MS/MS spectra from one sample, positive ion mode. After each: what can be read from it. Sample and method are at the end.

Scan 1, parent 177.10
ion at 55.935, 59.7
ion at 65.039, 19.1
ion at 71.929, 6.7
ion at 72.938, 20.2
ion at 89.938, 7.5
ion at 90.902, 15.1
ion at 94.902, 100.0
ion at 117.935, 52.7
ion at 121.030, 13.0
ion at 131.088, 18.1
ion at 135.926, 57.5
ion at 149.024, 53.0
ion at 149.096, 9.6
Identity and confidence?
Low-mass fragments fit 65.039 C5H5+. It comes off at 11.2 min.

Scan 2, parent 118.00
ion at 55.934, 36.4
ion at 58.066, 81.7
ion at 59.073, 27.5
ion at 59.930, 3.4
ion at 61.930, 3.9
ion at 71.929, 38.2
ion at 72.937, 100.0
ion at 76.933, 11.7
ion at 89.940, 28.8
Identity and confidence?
Likely inorganic or metal-containing ion. It comes off at 11.2 min.

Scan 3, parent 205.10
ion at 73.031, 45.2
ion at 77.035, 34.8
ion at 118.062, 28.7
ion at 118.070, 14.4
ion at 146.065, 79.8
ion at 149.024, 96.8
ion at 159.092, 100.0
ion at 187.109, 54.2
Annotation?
Likely inorganic or metal-containing ion. A better scan would help confirm this. It comes off at 11.2 min.

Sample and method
Organism: Mus musculus
Acquired on: ABI Sciex 5600 TripleTOF
Treatment: none (chow diet)
Genotype: Ahr heterozygous (Ahr+/-)
Material: serum
Sample: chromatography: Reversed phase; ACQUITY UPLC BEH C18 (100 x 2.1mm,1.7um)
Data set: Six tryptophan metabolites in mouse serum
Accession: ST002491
